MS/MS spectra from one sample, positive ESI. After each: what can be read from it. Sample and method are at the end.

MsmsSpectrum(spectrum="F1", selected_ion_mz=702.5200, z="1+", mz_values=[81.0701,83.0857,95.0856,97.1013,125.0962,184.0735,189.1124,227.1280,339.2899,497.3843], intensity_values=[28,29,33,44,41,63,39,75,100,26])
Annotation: Low-mass fragments fit 97.1013 C7H13+, 95.0856 C7H11+, 83.0857 C6H11+, 81.0701 C6H9+. Formula: undetermined. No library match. Elutes at 6.0 min.

MsmsSpectrum(spectrum="F2", selected_ion_mz=582.4761, z="1+", mz_values=[81.0701,83.0857,95.0856,97.1012,99.0441,133.1012,175.1119,193.1223,211.1331,355.3212], intensity_values=[63,53,56,51,100,51,46,48,48,85], assignment=["C6H9+","C6H11+","C7H11+","C7H13+","C5H7O2+","","C12H15O+","C12H17O2+","C12H19O3+","C22H43O3+"])
Annotation: Likely formula C34H60O6 ([M+NH4]+, ion C34H64NO6+). This scan alone may not settle the call. Elutes at 6.0 min.

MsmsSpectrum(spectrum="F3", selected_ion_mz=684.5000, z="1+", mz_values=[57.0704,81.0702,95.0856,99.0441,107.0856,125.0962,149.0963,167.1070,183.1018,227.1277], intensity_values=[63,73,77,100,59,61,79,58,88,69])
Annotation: Low-mass fragments fit 107.0856 C8H11+, 95.0856 C7H11+, 81.0702 C6H9+, 57.0704 C4H9+. Candidate ion formulas, none certain: C45H66NO4+, score 0.22. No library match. Elutes at 6.0 min.

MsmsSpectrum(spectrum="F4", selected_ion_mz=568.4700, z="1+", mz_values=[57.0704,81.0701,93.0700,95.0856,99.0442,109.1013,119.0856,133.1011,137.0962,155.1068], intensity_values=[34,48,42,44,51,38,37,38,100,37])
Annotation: Low-mass fragments fit 119.0856 C9H11+, 109.1013 C8H13+, 95.0856 C7H11+, 93.0700 C7H9+, 81.0701 C6H9+, 57.0704 C4H9+. Candidate ion formulas, none certain: C37H62NO3+, score 0.34. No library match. Elutes at 6.0 min.

MsmsSpectrum(spectrum="F5", selected_ion_mz=660.5059, z="1+", mz_values=[81.0701,83.0858,95.0856,97.1013,125.0962,189.1122,227.1280,313.2733,369.2271,387.2385], intensity_values=[28,33,36,71,100,80,52,40,47,36], assignment=["C6H9+","C6H11+","C7H11+","C7H13+","","C9H17O4+","C12H19O4+","C19H37O3+","","C20H35O7+"])
Annotation: Best ion formula, uncertain: C36H70NO9+. Elutes at 6.0 min.

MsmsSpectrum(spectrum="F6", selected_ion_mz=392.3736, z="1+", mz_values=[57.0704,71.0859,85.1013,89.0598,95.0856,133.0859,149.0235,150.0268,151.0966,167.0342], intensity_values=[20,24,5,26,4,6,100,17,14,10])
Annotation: Composition C22H50NO4+; not identified further. Elutes at 6.0 min.

MsmsSpectrum(spectrum="F7", selected_ion_mz=726.5100, z="1+", mz_values=[81.0701,95.0856,107.0856,125.0962,135.1169,163.1120,227.1280,453.2487,483.3693,521.3840], intensity_values=[15,22,14,17,22,36,100,24,14,15], assignment=["C6H9+","C7H11+","C8H11+","","C10H15+","C11H15O+","C12H19O4+","C24H37O8+","C28H51O6+","C31H53O6+"])
Annotation: Likely formula C40H68O10 ([M+NH4]+, ion C40H72NO10+). Elutes at 6.0 min.

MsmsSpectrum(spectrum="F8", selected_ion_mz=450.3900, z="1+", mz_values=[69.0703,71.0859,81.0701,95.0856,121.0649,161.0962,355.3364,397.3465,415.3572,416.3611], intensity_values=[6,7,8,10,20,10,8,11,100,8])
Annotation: Low-mass fragments fit 95.0856 C7H11+, 81.0701 C6H9+, 71.0859 C5H11+, 69.0703 C5H9+. Formula: undetermined. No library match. Elutes at 6.0 min.

MsmsSpectrum(spectrum="F9", selected_ion_mz=472.3999, z="1+", mz_values=[69.0702,81.0701,93.0699,95.0492,95.0856,111.0805,113.0598,135.0804,153.0911,413.3787], intensity_values=[4,4,7,100,6,42,10,6,38,12], assignment=["","C6H9+","C7H9+","C6H7O+","C7H11+","C7H11O+","C6H9O2+","C9H11O+","C9H13O2+",""])
Annotation: Likely formula C27H50O5 ([M+NH4]+, ion C27H54NO5+). This scan alone may not settle the call. Elutes at 6.0 min.

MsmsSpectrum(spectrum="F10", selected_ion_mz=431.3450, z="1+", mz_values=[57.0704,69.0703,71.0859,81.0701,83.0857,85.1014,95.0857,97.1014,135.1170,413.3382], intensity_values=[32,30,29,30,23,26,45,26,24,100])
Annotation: Low-mass fragments fit 135.1170 C10H15+, 97.1014 C7H13+, 95.0857 C7H11+, 85.1014 C6H13+, 83.0857 C6H11+, 81.0701 C6H9+, 71.0859 C5H11+, 69.0703 C5H9+, 57.0704 C4H9+. Formula: undetermined. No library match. Elutes at 6.0 min.

MsmsSpectrum(spectrum="F11", selected_ion_mz=628.4789, z="1+", mz_values=[81.0701,95.0492,95.0856,99.0442,103.0756,149.0961,165.0913,167.1068,183.1018,291.1591], intensity_values=[65,38,50,100,41,41,47,39,59,78], assignment=["C6H9+","C6H7O+","C7H11+","C5H7O2+","C5H11O2+","C10H13O+","C10H13O2+","C10H15O2+","C10H15O3+","C17H23O4+"])
Annotation: Best ion formula, uncertain: C35H66NO8+. Elutes at 6.1 min.

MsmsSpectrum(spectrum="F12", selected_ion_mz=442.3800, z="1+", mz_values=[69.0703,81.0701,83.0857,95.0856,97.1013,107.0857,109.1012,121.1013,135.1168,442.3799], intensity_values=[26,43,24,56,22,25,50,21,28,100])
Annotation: Low-mass fragments fit 135.1168 C10H15+, 109.1012 C8H13+, 107.0857 C8H11+, 97.1013 C7H13+, 95.0856 C7H11+, 83.0857 C6H11+, 81.0701 C6H9+, 69.0703 C5H9+. Candidate ion formulas, none certain: C28H48N3O+, score 0.35. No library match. Elutes at 6.1 min.

MsmsSpectrum(spectrum="F13", selected_ion_mz=554.4430, z="1+", mz_values=[57.0704,71.0859,73.0287,81.0701,89.0599,149.0962,167.1069,191.1068,195.1017,209.1175], intensity_values=[31,31,49,87,33,37,69,36,32,100], assignment=["C4H9+","C5H11+","C3H5O2+","C6H9+","","C10H13O+","C10H15O2+","C12H15O2+","C11H15O3+","C12H17O3+"])
Annotation: Best ion formula, uncertain: C32H60NO6+. Another ion of the same compound would help confirm this. Elutes at 6.1 min.

MsmsSpectrum(spectrum="F14", selected_ion_mz=686.5200, z="1+", mz_values=[59.0497,81.0701,87.0443,97.1014,123.1169,125.0962,189.1122,227.1279,413.2541,483.3679], intensity_values=[34,41,53,39,50,41,34,100,58,32], assignment=["C3H7O+","C6H9+","C4H7O2+","C7H13+","C9H15+","","C9H17O4+","C12H19O4+","C22H37O7+","C28H51O6+"])
Annotation: Best ion formula, uncertain: C38H72NO9+. Elutes at 6.1 min.

MsmsSpectrum(spectrum="F15", selected_ion_mz=716.5342, z="1+", mz_values=[81.0701,83.0858,97.1013,107.0855,125.0961,189.1122,227.1281,397.2230,415.2330,511.4007], intensity_values=[15,15,45,16,51,48,100,41,29,29], assignment=["C6H9+","C6H11+","C7H13+","C8H11+","","C9H17O4+","C12H19O4+","","C21H35O8+","C30H55O6+"])
Annotation: Best ion formula, uncertain: C39H74NO10+. Elutes at 6.1 min.

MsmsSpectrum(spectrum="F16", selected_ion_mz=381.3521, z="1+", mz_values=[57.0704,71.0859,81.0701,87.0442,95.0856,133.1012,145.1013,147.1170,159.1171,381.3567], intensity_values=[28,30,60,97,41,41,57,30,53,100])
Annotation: Low-mass fragments fit 159.1171 C12H15+, 147.1170 C11H15+, 145.1013 C11H13+, 95.0856 C7H11+, 87.0442 C4H7O2+, 81.0701 C6H9+, 71.0859 C5H11+, 57.0704 C4H9+. Formula: undetermined. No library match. Elutes at 6.1 min.

MsmsSpectrum(spectrum="F17", selected_ion_mz=1036.7705, z="1+", mz_values=[57.0704,71.0859,73.0652,85.1013,87.0443,89.0599,97.1016,117.0910,133.0860,177.1122], intensity_values=[20,21,13,14,22,100,7,9,53,15], assignment=["C4H9+","C5H11+","C4H9O+","C6H13+","C4H7O2+","C4H9O2+","C7H13+","C6H13O2+","","C8H17O4+"])
Annotation: Likely formula C52H106O18 ([M+NH4]+, ion C52H110NO18+). Elutes at 6.2 min.
Possible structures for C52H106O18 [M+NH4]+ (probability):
CCCCCCCCCCCCCCCCCCOCCOCCOCCOCCOCCOCCOCCOCCOCCOCCOCCOCCOCCOCCOCCOCCOCCO: 0.48
none of these: 0.52

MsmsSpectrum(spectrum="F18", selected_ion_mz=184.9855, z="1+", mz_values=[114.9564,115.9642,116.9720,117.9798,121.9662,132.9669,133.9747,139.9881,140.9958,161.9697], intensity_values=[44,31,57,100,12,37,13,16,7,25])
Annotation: Likely inorganic or metal-containing ion. Elutes at 6.2 min.

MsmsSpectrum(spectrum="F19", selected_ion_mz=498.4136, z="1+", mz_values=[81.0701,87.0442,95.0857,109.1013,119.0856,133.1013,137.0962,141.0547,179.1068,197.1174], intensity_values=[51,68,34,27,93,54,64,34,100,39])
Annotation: Candidate ion formulas, none certain: C29H56NO5+, score 0.65. Assuming C29H56NO5+: fragment formulas: 197.1174 C11H17O3+, 179.1068 C11H15O2+, 141.0547 C7H9O3+, 137.0962 C9H13O+, 119.0856 C9H11+, 109.1013 C8H13+, 95.0857 C7H11+, 87.0442 C4H7O2+, 81.0701 C6H9+. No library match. Elutes at 6.2 min.

MsmsSpectrum(spectrum="F20", selected_ion_mz=948.7223, z="1+", mz_values=[57.0705,71.0859,73.0651,85.1014,87.0443,89.0599,117.0912,133.0860,177.1125,447.3467], intensity_values=[18,25,11,12,13,100,12,52,15,7], assignment=["C4H9+","C5H11+","C4H9O+","C6H13+","C4H7O2+","C4H9O2+","C6H13O2+","","C8H17O4+","C28H47O4+"])
Annotation: Likely formula C48H98O16 ([M+NH4]+, ion C48H102NO16+). Elutes at 6.2 min.
Possible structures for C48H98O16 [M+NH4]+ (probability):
CCCCCCCCCCCCCCCCCCOCCOCCOCCOCCOCCOCCOCCOCCOCCOCCOCCOCCOCCOCCOCCO: 0.48
none of these: 0.52

MsmsSpectrum(spectrum="F21", selected_ion_mz=542.4434, z="1+", mz_values=[81.0701,95.0856,99.0441,101.0598,111.0805,149.0962,163.1120,167.1067,191.1071,209.1174], intensity_values=[81,25,23,32,59,25,23,51,38,100], assignment=["C6H9+","C7H11+","C5H7O2+","C5H9O2+","C7H11O+","C10H13O+","C11H15O+","C10H15O2+","C12H15O2+","C12H17O3+"])
Annotation: Likely formula C31H56O6 ([M+NH4]+, ion C31H60NO6+). This scan alone may not settle the call. Elutes at 6.2 min.

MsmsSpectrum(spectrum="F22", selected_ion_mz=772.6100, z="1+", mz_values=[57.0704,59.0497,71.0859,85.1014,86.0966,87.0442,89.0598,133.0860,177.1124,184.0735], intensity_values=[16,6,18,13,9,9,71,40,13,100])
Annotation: Low-mass fragments fit 89.0598 C4H9O2+, 87.0442 C4H7O2+, 86.0966 C5H12N+, 85.1014 C6H13+, 71.0859 C5H11+, 59.0497 C3H7O+, 57.0704 C4H9+. Possible markers: 89.0598 (polyethylene glycol unit). Formula: undetermined. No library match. Elutes at 6.2 min.

MsmsSpectrum(spectrum="F23", selected_ion_mz=494.4419, z="1+", mz_values=[57.0704,59.0497,71.0859,81.0702,87.0442,89.0599,95.0856,103.0754,147.1016,195.1380], intensity_values=[15,44,18,13,20,12,10,100,24,12], assignment=["C4H9+","C3H7O+","C5H11+","C6H9+","C4H7O2+","","C7H11+","C5H11O2+","C7H15O3+","C12H19O2+"])
Annotation: Likely formula C27H56O6 ([M+NH4]+, ion C27H60NO6+). Elutes at 6.2 min.
Possible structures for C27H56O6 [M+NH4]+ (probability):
CCCCCCCCCCCCCCCCOCCOCCOCCOCCOCCOC: 0.35
CCCCCCCCCCCCCCCCOCC(COCCOCCOCCOC)OC (in silico): 0.03
none of these: 0.62

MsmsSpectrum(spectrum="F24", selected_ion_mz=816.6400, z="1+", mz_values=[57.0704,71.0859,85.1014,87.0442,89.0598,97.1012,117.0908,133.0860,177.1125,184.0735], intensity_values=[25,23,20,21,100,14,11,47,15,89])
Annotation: Low-mass fragments fit 97.1012 C7H13+, 89.0598 C4H9O2+, 87.0442 C4H7O2+, 85.1014 C6H13+, 71.0859 C5H11+, 57.0704 C4H9+. Possible markers: 89.0598 (polyethylene glycol unit). Formula: undetermined. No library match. Elutes at 6.2 min.

MsmsSpectrum(spectrum="F25", selected_ion_mz=573.4100, z="1+", mz_values=[81.0701,95.0856,99.0442,207.1016,225.1131,309.2785,310.2818,317.1723,318.1760,573.4124], intensity_values=[4,4,4,5,3,16,5,100,5,20], assignment=["C6H9+","C7H11+","","C12H15O3+","","","","C17H26NaO4+","","precursor"])
Annotation: Likely formula C33H58O6 ([M+Na]+, ion C33H58NaO6+). This scan alone may not settle the call. Elutes at 6.2 min.

MsmsSpectrum(spectrum="F26", selected_ion_mz=584.4500, z="1+", mz_values=[81.0701,107.0857,111.0806,125.0962,139.0754,149.0962,167.1068,195.1017,275.1639,293.1745], intensity_values=[25,20,25,20,20,90,100,69,47,89], assignment=["C6H9+","C8H11+","C7H11O+","","C8H11O2+","C10H13O+","C10H15O2+","C11H15O3+","C17H23O3+","C17H25O4+"])
Annotation: Best ion formula, uncertain: C33H62NO7+. Elutes at 6.2 min.

MsmsSpectrum(spectrum="F27", selected_ion_mz=728.5872, z="1+", mz_values=[57.0704,71.0859,81.0701,83.0857,85.1013,89.0598,95.0857,97.1013,133.0860,337.2729], intensity_values=[38,34,35,24,27,100,29,21,48,39], assignment=["C4H9+","C5H11+","C6H9+","C6H11+","C6H13+","","C7H11+","C7H13+","","C21H37O3+"])
Annotation: Likely formula C38H78O11 ([M+NH4]+, ion C38H82NO11+). Likely class: Organooxygen compounds. This scan alone may not settle the call. Elutes at 6.2 min.
Possible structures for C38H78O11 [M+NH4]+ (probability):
CCCCCCCCCCCCCCCCCCOCCOCCOCCOCCOCCOCCOCCOCCOCCOCCO: 0.09
CCCCCCCCCCCCCCOCC(C)OCC(C)OCC(C)OCC(C)OCCOCCOCCOCCOCCOCCO: 0.08
CCCCCCCCCCCCCCCOCC(C)OCC(C)OCC(C)OCCOCCOCCOCCOCCOCCOCCO: 0.04
CCCCCCCCCCCCOCC(C)OCC(C)OCC(C)OCC(C)OCC(C)OCC(C)OCCOCCOCCOCCO: 0.04
CCCCCCCCCCCCCCCCOCC(C)OCC(C)OCCOCCOCCOCCOCCOCCOCCOCCO (in silico): 0.03
none of these: 0.72

MsmsSpectrum(spectrum="F28", selected_ion_mz=323.3305, z="1+", mz_values=[57.0705,71.0495,71.0859,81.0701,83.0856,87.0442,95.0856,97.1012,109.1014,323.3308], intensity_values=[15,26,11,15,12,40,20,11,11,100], assignment=["C4H9+","C4H7O+","C5H11+","C6H9+","C6H11+","","C7H11+","C7H13+","C8H13+","precursor"])
Annotation: Composition C22H43O+; not identified further. Elutes at 6.2 min.

MsmsSpectrum(spectrum="F29", selected_ion_mz=612.4800, z="1+", mz_values=[81.0701,93.0700,95.0856,99.0441,149.0961,151.1122,165.0913,167.1069,183.1017,293.1743], intensity_values=[50,45,44,100,56,44,46,47,83,76], assignment=["C6H9+","C7H9+","C7H11+","C5H7O2+","C10H13O+","C10H15O+","C10H13O2+","C10H15O2+","C10H15O3+","C17H25O4+"])
Annotation: Best ion formula, uncertain: C35H66NO7+. Elutes at 6.2 min.

MsmsSpectrum(spectrum="F30", selected_ion_mz=640.5381, z="1+", mz_values=[57.0704,71.0859,81.0701,85.1013,87.0441,89.0598,95.0856,133.0859,177.1124,183.1017], intensity_values=[29,29,14,18,28,100,18,57,16,17], assignment=["C4H9+","C5H11+","C6H9+","C6H13+","C4H7O2+","","C7H11+","","","C10H15O3+"])
Annotation: Best ion formula, uncertain: C34H74NO9+. This scan alone may not settle the call. Elutes at 6.2 min.
Possible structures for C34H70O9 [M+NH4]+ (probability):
CCCCCCCCCCCCOCC(C)OCC(C)OCC(C)OCC(C)OCC(C)OCC(C)OCCOCCO: 0.09
CCCCCCCCCCOCC(C)OCC(C)OCC(C)OCC(C)OCC(C)OCC(C)OCC(C)OCC(C)O (in silico): 0.03
CCCCCCCCCCCCCOCC(C)OCC(C)OCC(C)OCC(C)OCC(C)OCCOCCOCCO: 0.03
none of these: 0.85

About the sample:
Source: Homo sapiens
Acquired on: Q Exactive
Sample metadata: material: vagina; clinical group: healthy; extract: ethanol-water (9:1); method: C18 positive ESI, Q Exactive
Dataset: Amerindians UrbanizationGradient
